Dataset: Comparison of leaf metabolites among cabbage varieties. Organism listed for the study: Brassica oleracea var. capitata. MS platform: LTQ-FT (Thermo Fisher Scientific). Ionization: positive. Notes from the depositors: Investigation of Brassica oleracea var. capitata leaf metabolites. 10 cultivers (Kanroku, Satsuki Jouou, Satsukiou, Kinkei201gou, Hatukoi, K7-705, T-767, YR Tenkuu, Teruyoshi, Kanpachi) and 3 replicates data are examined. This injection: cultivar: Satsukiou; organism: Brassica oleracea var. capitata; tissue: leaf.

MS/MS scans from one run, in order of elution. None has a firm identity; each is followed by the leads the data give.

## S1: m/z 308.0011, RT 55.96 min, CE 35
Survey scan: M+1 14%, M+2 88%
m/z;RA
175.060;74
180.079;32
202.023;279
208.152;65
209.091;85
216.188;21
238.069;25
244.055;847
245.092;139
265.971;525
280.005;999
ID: Reads as inorganic or metal-containing ion. A better scan would help confirm this.

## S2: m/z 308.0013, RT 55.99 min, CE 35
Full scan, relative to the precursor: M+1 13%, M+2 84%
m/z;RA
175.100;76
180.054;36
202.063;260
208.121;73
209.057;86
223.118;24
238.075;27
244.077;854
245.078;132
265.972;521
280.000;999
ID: Reads as inorganic or metal-containing ion. A better scan would help confirm this.

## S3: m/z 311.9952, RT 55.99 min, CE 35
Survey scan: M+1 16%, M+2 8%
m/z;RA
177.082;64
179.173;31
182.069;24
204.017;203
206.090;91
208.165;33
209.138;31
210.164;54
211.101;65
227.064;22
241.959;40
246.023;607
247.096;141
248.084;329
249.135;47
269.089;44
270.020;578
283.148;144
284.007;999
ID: Reads as inorganic or metal-containing ion. A better scan would help confirm this.

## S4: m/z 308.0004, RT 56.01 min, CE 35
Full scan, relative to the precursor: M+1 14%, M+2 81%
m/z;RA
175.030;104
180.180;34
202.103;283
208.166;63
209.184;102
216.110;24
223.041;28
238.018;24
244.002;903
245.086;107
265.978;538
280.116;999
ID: Reads as inorganic or metal-containing ion. A better scan would help confirm this.

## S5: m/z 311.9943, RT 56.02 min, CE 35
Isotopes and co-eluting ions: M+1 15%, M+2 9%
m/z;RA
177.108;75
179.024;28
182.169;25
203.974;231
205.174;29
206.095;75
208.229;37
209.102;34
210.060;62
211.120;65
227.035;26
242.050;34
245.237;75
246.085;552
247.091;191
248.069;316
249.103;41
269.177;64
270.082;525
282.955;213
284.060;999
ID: Reads as inorganic or metal-containing ion. A better scan would help confirm this.

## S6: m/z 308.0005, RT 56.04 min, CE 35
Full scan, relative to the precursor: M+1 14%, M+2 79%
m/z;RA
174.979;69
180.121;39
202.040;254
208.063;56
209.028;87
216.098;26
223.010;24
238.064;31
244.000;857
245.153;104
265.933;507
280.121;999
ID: Reads as inorganic or metal-containing ion. A better scan would help confirm this.

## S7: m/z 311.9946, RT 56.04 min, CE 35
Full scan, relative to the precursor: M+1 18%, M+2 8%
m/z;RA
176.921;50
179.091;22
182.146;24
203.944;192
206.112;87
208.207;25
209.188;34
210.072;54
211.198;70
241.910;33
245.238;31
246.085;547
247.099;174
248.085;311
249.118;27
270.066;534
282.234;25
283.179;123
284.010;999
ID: Reads as inorganic or metal-containing ion. A better scan would help confirm this.

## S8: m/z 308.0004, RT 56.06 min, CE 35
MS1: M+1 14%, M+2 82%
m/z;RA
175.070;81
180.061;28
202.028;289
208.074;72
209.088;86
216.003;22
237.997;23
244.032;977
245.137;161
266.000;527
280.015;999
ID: Reads as inorganic or metal-containing ion. A better scan would help confirm this.

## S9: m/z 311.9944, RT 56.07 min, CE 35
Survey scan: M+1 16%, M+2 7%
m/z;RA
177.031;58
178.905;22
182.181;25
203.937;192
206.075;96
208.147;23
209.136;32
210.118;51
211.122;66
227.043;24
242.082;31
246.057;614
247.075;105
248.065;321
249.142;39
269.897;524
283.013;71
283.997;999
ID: Reads as inorganic or metal-containing ion. A better scan would help confirm this.

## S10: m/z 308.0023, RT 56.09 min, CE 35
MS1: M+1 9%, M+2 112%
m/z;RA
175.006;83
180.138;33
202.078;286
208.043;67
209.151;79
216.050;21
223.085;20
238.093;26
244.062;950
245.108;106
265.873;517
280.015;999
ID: Reads as inorganic or metal-containing ion. A better scan would help confirm this.

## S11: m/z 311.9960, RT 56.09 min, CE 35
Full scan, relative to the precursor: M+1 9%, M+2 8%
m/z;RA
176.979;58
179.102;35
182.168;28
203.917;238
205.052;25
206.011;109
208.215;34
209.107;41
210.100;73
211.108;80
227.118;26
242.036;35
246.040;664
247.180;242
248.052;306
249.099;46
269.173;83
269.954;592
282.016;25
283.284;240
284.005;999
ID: Reads as inorganic or metal-containing ion. A better scan would help confirm this.

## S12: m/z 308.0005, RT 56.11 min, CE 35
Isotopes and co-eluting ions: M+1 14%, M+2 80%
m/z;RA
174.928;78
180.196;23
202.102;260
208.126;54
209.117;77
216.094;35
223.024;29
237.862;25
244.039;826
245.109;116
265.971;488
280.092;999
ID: Reads as inorganic or metal-containing ion. A better scan would help confirm this.

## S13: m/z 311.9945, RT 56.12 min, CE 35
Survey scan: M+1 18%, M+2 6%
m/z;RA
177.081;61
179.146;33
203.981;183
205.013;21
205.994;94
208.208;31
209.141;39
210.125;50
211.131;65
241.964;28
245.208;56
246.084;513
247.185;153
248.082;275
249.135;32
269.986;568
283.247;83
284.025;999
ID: Reads as inorganic or metal-containing ion. A better scan would help confirm this.

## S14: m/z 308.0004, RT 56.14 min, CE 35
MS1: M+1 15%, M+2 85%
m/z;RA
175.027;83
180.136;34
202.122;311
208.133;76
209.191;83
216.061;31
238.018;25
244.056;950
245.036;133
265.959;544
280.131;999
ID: Reads as inorganic or metal-containing ion. A better scan would help confirm this.

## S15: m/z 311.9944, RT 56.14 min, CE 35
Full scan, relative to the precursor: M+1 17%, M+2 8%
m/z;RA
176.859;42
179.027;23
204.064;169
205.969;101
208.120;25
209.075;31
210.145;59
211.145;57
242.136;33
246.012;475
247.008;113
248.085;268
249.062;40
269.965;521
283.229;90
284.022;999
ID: Reads as inorganic or metal-containing ion. A better scan would help confirm this.

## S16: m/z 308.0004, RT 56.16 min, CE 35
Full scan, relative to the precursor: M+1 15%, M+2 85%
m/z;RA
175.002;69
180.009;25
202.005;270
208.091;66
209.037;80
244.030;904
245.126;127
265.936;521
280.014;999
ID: Reads as inorganic or metal-containing ion. A better scan would help confirm this.
